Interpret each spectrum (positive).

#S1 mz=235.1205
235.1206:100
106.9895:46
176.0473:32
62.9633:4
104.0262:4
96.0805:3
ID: Losses from the precursor: C3H9N to 176.0473. Low-mass fragments fit 96.0805 C6H10N+. RT 469 s.

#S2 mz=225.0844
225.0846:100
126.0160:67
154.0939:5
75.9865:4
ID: Tentative composition C8H14N2NaO4+. Confidence 0.50. RT 478 s.
Annotated peaks: m/z 225.0846 C8H14N2NaO4+ (precursor); m/z 126.0160 C3H5NNaO3+ loss of C5H9NO

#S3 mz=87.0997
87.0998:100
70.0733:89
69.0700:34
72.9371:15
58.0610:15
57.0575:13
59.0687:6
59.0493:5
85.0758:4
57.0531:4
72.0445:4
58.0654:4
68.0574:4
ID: Losses from the precursor: NH3 to 70.0733. RT 488 s.

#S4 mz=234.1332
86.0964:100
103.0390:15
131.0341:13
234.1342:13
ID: Tentative composition C10H20NO5+. Confidence 0.74. RT 489 s.
Candidates for C10H19NO5 [M+H]+, with the chance of each: 9% 2-(2-methoxyethoxycarbonylamino)-4-methylpentanoic acid, COCCOC(=O)NC(CC(C)C)C(=O)O; 4% 2-(3-hydroxypropoxycarbonylamino)-4-methylpentanoic acid, CC(C)CC(NC(=O)OCCCO)C(=O)O; 87% not listed
Annotated peaks: m/z 234.1342 C10H20NO5+ (precursor); m/z 131.0341 C5H7O4+ loss of C5H13NO; m/z 103.0390 C4H7O3+ loss of C6H13NO2; m/z 86.0964 C5H12N+ loss of C5H8O5

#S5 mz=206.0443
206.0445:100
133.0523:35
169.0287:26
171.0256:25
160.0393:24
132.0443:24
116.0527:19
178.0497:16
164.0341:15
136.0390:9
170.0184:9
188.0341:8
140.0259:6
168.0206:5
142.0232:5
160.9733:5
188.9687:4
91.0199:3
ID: Ion C10H8NO4+, likely [M+H]+ of C10H7NO4; structure open. Confidence 0.80. RT 489 s.
Annotated peaks: m/z 206.0445 C10H8NO4+ (precursor); m/z 188.0341 C10H6NO3+ loss of H2O; m/z 178.0497 C9H8NO3+ loss of CO; m/z 164.0341 C8H6NO3+ loss of C2H2O; m/z 160.0393 C9H6NO2+ loss of CH2O2; m/z 136.0390 C7H6NO2+ loss of C3H2O2; m/z 133.0523 C8H7NO+•; m/z 132.0443 C8H6NO+ loss of C2H2O3

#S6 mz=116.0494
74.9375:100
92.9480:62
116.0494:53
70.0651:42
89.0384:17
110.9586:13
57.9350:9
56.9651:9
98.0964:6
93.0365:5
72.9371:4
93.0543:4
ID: The ion is C8H6N+. May be an in-source fragment. Much of the strong signal is not assigned to this ion. RT 493 s.

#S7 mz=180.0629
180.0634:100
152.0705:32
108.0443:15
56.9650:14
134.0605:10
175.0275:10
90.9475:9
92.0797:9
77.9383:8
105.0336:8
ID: The ion is C7H11NNaO3+. This ion alone may not settle the call. RT 494 s.

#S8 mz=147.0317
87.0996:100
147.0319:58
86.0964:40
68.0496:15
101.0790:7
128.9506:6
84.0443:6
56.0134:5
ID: Low-mass fragments fit 84.0443 C4H6NO+, 68.0496 C4H6N+. RT 495 s.

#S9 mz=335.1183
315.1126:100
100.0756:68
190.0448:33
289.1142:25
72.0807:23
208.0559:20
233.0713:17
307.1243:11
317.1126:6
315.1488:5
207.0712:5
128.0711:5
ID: Losses from the precursor: HF to 315.1126, CO to 307.1243, CH2O2 to 289.1142. Low-mass fragments fit 100.0756 C5H10NO+, 72.0807 C4H10N+. RT 495 s.

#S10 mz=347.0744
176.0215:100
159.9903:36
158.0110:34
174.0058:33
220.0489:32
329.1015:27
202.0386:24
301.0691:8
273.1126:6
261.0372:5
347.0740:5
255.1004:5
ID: Formula candidates: C11H16N4O7P+ (79% of fragment height). RT 496 s.

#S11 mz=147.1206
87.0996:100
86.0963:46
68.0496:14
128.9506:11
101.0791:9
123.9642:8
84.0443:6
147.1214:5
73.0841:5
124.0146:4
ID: The ion is C7H16NO2+. The selected precursor is its M+1 isotope peak. RT 496 s.

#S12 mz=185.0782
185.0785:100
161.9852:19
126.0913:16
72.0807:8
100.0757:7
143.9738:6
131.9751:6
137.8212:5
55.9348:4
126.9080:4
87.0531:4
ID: No confident match or formula. RT 497 s.

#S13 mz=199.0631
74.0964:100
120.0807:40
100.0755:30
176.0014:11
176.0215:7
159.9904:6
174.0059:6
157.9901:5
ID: Tentative composition C9H12ClN2O+. RT 498 s.

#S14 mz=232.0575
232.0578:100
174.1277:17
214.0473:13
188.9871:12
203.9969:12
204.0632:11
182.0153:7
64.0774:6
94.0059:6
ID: Tentative composition C10H11NNaO4+. This ion alone may not settle the call. RT 500 s.

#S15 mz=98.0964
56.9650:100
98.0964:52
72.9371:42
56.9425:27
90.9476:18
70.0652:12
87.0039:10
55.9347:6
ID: The ion is C6H12N+. May be an in-source fragment. Much of the strong signal is not assigned to this ion. RT 501 s.

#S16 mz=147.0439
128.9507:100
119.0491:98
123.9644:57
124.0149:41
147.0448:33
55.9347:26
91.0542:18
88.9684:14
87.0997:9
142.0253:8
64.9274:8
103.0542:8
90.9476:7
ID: The ion is C9H7O2+. May be an in-source fragment. RT 503 s.

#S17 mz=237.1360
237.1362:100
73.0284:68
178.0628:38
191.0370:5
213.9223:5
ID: Tentative composition C11H22KN2O+. This ion alone may not settle the call. RT 503 s.

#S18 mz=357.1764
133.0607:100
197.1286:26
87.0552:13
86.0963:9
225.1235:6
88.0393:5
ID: Ion C15H25N4O6+, likely [M+H]+ of C15H24N4O6; structure open. Confidence 0.89. RT 504 s.
Candidates for C15H24N4O6 [M+H]+, with the chance of each: 6% CC(C)CC(NC(=O)C1CCC(=O)N1)C(=O)NC(CC(N)=O)C(=O)O (in silico); 5% CCC(C)C(NC(=O)C1CCC(=O)N1)C(=O)NC(CC(N)=O)C(=O)O (in silico); 89% not listed
Annotated peaks: m/z 225.1235 C11H17N2O3+ loss of C4H8N2O3; m/z 197.1286 C10H17N2O2+ loss of C5H8N2O4; m/z 133.0607 C4H9N2O3+; m/z 88.0393 C3H6NO2+; m/z 87.0552 C3H7N2O+; m/z 86.0963 C5H12N+

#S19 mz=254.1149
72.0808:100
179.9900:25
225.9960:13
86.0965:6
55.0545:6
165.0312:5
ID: Tentative composition C11H21KNO3+. This ion alone may not settle the call. Confidence 0.72. RT 505 s.
Annotated peaks: m/z 165.0312 C7H10KO2+ loss of C4H11NO; m/z 86.0965 C5H12N+ loss of C6H9KO3; m/z 72.0808 C4H10N+ loss of C7H11KO3; m/z 55.0545 C4H7+ loss of C7H14KNO3

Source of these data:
Organism: Homo sapiens
Preparation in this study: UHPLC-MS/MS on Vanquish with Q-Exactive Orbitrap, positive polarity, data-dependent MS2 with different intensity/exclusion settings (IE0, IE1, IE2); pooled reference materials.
Run details: method: LC-MS/MS positive, data-dependent MS2 setting IE1; material: serum
Dataset: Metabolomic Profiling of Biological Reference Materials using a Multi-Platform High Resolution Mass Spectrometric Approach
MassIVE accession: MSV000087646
